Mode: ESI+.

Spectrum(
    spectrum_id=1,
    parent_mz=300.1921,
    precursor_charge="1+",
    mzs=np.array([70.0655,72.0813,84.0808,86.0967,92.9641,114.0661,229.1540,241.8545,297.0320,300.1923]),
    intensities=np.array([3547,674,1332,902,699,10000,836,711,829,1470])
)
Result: C14H26N3O4+; most likely C14H25N3O4 as [M+H]+. No structure assigned. Estimated probability 0.81. Observed at 1.0 min.
Peak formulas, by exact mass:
  70.0655: C4H8N+
  72.0813: C4H10N+
  84.0808: C5H10N+
  86.0967: C5H12N+
  114.0661: C4H8N3O+
  229.1540: C11H21N2O3+ (loss of C3H5NO)
  300.1923: C14H26N3O4+ precursor

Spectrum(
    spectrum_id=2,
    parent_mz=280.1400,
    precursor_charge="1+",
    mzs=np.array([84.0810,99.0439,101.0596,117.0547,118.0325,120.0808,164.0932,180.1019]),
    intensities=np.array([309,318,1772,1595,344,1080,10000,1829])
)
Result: Tentatively N6-Ethyl-deoxyadenosine, CCNc1ncnc2c1ncn2C1CC(O)C(CO)O1 (C12H17N5O3, [M+H]+). Likely class: Purine nucleosides. Estimated probability 0.51. Observed at 1.0 min.
Structure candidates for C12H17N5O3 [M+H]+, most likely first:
  N6-Ethyl-deoxyadenosine, CCNc1ncnc2c1ncn2C1CC(O)C(CO)O1 0.51
  not listed 0.49
Peak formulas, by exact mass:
  101.0596: C5H9O2+
  117.0547: C5H9O3+
  120.0808: C8H10N+
  164.0932: C7H10N5+
  180.1019: C10H14NO2+

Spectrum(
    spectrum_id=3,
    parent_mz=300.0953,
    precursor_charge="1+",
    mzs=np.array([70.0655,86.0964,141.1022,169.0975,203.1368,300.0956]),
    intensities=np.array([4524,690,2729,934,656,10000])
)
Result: Low-mass fragments fit 169.0975 C8H13N2O2+, 141.1022 C7H13N2O+, 86.0964 C5H12N+, 70.0655 C4H8N+. Observed at 1.5 min.

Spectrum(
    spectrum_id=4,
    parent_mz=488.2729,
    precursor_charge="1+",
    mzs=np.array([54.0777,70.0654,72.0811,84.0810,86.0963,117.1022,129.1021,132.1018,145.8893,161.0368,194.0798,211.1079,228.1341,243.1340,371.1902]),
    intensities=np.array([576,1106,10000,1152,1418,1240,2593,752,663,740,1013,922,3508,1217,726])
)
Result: C21H38N5O8+; most likely C21H37N5O8 as [M+H]+. No structure assigned. Estimated probability 0.90. Observed at 2.1 min.
Structure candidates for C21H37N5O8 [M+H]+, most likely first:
  CC(C)CC(NC(=O)C(CCC(=O)O)NC(=O)C(CCC(N)=O)NC(=O)C(N)C(C)C)C(=O)O (in silico) 0.09
  CCC(C)C(NC(=O)C(CCC(=O)O)NC(=O)C(CCC(N)=O)NC(=O)C(N)C(C)C)C(=O)O (in silico) 0.04
  not listed 0.87
Peak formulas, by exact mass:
  70.0654: C4H8N+
  72.0811: C4H10N+
  84.0810: C5H10N+
  86.0963: C5H12N+
  117.1022: C5H13N2O+
  129.1021: C6H13N2O+
  132.1018: C6H14NO2+
  194.0798: C8H10N4O2+•
  211.1079: C10H15N2O3+
  228.1341: C10H18N3O3+
  243.1340: C11H19N2O4+

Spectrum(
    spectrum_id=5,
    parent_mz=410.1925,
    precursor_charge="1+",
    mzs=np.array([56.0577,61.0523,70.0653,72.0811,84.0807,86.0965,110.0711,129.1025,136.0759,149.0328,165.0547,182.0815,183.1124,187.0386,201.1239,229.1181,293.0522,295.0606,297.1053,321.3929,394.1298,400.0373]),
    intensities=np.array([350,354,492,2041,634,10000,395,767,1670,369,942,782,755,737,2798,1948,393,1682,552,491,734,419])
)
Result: [M+H]+ of C19H27N3O7; a weak lead is Ile-Asp-Tyr, CCC(C)C(N)C(=O)NC(CC(=O)O)C(=O)NC(Cc1ccc(O)cc1)C(=O)O or something close to it. Estimated probability 0.52. Observed at 2.2 min.
Structure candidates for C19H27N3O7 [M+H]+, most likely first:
  Leu-Asp-Tyr, CC(C)CC(N)C(=O)NC(CC(=O)O)C(=O)NC(Cc1ccc(O)cc1)C(=O)O 0.17
  Ile-Asp-Tyr, CCC(C)C(N)C(=O)NC(CC(=O)O)C(=O)NC(Cc1ccc(O)cc1)C(=O)O 0.10
  not listed 0.73
Peak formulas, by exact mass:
  70.0653: C4H8N+
  72.0811: C4H10N+
  84.0807: C5H10N+
  86.0965: C5H12N+
  129.1025: C6H13N2O+
  136.0759: C8H10NO+
  165.0547: C9H9O3+
  182.0815: C9H12NO3+
  183.1124: C9H15N2O2+
  187.0386: C11H7O3+
  201.1239: C9H17N2O3+
  229.1181: C10H17N2O4+

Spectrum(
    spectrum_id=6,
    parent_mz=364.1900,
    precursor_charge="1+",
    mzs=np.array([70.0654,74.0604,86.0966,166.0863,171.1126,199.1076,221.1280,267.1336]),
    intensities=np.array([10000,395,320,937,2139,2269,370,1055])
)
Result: Candidate ion formulas, none certain: C15H30N3O5S+ (score 0.79, explains 100%). Top candidate: [M+H]+ of C15H29N3O5S. If C15H30N3O5S+: fragment formulas: 267.1336 C13H19N2O4+, 199.1076 C9H15N2O3+, 171.1126 C8H15N2O2+, 166.0863 C9H12NO2+, 70.0654 C4H8N+. Observed at 2.2 min.

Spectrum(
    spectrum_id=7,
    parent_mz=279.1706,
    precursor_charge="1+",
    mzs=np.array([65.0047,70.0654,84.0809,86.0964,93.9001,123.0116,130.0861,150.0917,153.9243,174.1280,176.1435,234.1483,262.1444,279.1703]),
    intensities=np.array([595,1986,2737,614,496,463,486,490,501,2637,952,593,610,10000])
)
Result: Tentatively Feruloylcadaverine, COc1cc(C=CC(=O)NCCCCCN)ccc1O (C15H22N2O3, [M+H]+). Likely class: Cinnamic acids and derivatives. A better scan would help confirm this. Estimated probability 0.56. Observed at 2.2 min.
Structure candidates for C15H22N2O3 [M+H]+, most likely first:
  Feruloylcadaverine, COc1cc(C=CC(=O)NCCCCCN)ccc1O 0.56
  not listed 0.44
Peak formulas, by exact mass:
  70.0654: C4H8N+
  84.0809: C5H10N+
  86.0964: C5H12N+
  130.0861: C6H12NO2+
  150.0917: C9H12NO+
  174.1280: C12H16N+
  176.1435: C12H18N+
  234.1483: C14H20NO2+ (loss of CH3NO)
  262.1444: C15H20NO3+ (loss of NH3)
  279.1703: C15H23N2O3+ precursor

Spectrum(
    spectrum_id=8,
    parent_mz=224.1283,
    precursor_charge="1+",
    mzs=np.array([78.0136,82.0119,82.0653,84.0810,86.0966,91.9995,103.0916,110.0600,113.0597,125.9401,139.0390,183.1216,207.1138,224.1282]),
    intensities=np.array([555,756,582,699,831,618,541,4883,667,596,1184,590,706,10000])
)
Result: Tentative composition C12H18NO3+. Estimated probability 0.85. Observed at 2.2 min.
Peak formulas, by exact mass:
  82.0653: C5H8N+
  84.0810: C5H10N+
  86.0966: C5H12N+
  110.0600: C6H8NO+
  113.0597: C6H9O2+
  139.0390: C7H7O3+ (loss of C5H11N)
  224.1282: C12H18NO3+ precursor

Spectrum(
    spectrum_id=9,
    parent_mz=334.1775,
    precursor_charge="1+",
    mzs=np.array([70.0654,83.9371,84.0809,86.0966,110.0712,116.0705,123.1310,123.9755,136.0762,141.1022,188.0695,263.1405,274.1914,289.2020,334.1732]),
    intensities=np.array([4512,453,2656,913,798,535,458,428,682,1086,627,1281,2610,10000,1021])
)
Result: Candidate ion formulas, none certain: C15H29NO5P+ (score 0.71, explains 62%). Top candidate: [M+H]+ of C15H28NO5P. If C15H29NO5P+: peaks explained: 263.1405 C12H24O4P+, 136.0762 C8H10NO+, 116.0705 C5H10NO2+, 86.0966 C5H12N+, 84.0809 C5H10N+, 70.0654 C4H8N+. Observed at 2.3 min.

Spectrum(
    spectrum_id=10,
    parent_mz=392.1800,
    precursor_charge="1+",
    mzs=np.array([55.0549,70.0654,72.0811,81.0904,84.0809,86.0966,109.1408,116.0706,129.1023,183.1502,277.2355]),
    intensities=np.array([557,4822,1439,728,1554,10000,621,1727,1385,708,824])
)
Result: Low-mass fragments fit 129.1023 C6H13N2O+, 116.0706 C5H10NO2+, 86.0966 C5H12N+, 84.0809 C5H10N+, 72.0811 C4H10N+, 70.0654 C4H8N+. Observed at 2.4 min.

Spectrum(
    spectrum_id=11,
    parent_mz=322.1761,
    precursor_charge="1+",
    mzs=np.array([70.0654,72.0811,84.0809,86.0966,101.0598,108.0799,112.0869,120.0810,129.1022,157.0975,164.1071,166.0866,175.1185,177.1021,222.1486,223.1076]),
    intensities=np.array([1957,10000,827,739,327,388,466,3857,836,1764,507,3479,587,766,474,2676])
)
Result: [M+H]+ of C16H23N3O4; a weak lead is Val-Gly-Phe, CC(C)C(N)C(=O)NCC(=O)NC(Cc1ccccc1)C(=O)O or something close to it. Likely class: Polypeptides. Estimated probability 0.65. Observed at 2.5 min.
Structure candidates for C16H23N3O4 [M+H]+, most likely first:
  Val-Gly-Phe, CC(C)C(N)C(=O)NCC(=O)NC(Cc1ccccc1)C(=O)O 0.65
  not listed 0.35
Peak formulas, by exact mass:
  70.0654: C4H8N+
  72.0811: C4H10N+
  84.0809: C5H10N+
  86.0966: C5H12N+
  112.0869: C5H10N3+
  120.0810: C8H10N+
  129.1022: C6H13N2O+
  157.0975: C7H13N2O2+
  164.1071: C10H14NO+
  166.0866: C9H12NO2+
  177.1021: C10H13N2O+
  222.1486: C13H20NO2+
  223.1076: C11H15N2O3+ (loss of C5H9NO)

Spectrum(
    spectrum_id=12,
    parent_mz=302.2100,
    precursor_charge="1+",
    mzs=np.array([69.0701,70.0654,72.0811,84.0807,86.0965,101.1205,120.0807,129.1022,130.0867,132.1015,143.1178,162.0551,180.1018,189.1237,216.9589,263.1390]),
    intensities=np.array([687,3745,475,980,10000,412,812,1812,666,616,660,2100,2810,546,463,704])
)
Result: Low-mass fragments fit 130.0867 C6H12NO2+, 120.0807 C8H10N+, 86.0965 C5H12N+, 84.0807 C5H10N+, 70.0654 C4H8N+, 69.0701 C5H9+. Observed at 2.7 min.

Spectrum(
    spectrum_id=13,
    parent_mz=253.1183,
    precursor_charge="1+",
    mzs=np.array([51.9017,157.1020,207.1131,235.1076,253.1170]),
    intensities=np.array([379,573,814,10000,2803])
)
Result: C12H17N2O4+; most likely C12H16N2O4 as [M+H]+. No structure assigned. Estimated probability 0.86. Observed at 2.8 min.
Structure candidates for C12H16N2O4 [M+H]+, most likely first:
  3-ethyl-2,5-pyrazinedipropanoic acid, CCc1nc(CCC(=O)O)cnc1CCC(=O)O 0.35
  not listed 0.65
Peak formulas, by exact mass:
  207.1131: C11H15N2O2+ (loss of CH2O2)
  235.1076: C12H15N2O3+ (loss of H2O)
  253.1170: C12H17N2O4+ precursor

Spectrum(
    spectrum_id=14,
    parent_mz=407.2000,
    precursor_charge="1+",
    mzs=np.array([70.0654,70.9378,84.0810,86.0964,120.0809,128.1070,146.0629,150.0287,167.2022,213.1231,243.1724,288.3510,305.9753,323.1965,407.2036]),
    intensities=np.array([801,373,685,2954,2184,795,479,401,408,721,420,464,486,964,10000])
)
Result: Low-mass fragments fit 128.1070 C7H14NO+, 120.0809 C8H10N+, 86.0964 C5H12N+, 84.0810 C5H10N+, 70.0654 C4H8N+. Candidate ion formulas, none certain: C21H31N2O4S+ (score 0.13, explains 68%). Observed at 3.1 min.

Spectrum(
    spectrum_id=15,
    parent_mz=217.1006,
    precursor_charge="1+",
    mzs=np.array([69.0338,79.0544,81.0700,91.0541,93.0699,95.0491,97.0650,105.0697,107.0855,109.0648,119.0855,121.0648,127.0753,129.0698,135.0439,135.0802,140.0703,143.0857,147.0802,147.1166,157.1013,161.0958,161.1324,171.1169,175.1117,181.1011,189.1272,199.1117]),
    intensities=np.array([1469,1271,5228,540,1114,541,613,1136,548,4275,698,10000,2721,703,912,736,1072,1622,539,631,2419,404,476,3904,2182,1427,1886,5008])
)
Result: Low-mass fragments fit 143.0857 C11H11+, 140.0703 C7H10NO2+, 129.0698 C10H9+, 127.0753 C7H11O2+, 109.0648 C7H9O+, 107.0855 C8H11+, 97.0650 C6H9O+, 95.0491 C6H7O+, 93.0699 C7H9+, 91.0541 C7H7+, 81.0700 C6H9+, 79.0544 C6H7+, 69.0338 C4H5O+. Observed at 3.2 min.

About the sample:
Organism or sample type: Mus musculus
MS platform: Q Exactive
Setting: chronic disruption of rhythms
Treatment: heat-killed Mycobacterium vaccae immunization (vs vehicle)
Social defeat: SHC
Strain: C57BL/6N
Latitude and longitude as deposited: 40.10 N, 107.25 W
Time: day 48
Method: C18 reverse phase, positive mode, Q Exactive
Material: feces
Project: ONR Primary - Stool
